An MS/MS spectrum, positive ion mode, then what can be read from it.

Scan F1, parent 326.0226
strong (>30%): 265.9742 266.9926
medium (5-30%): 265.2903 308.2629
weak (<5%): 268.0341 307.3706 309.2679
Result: Reads as inorganic or metal-containing ion. A better scan would help confirm this. Confidence 0.78. RT 4744 s.

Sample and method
Species: Homo sapiens
Instrument: LTQ Orbitrap Velos
Study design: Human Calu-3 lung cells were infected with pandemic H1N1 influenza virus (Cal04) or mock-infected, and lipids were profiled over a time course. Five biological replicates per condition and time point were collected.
Sample metadata: treatment: mock infection; method: lipidomics LC-MS/MS, positive mode, C18 column, LTQ Orbitrap Velos; strain: Calu-3; material: cultured lung cells, lipid extract; time: 12 h; extract: MPLEx chloroform/methanol, organic phase (lipids)
Project: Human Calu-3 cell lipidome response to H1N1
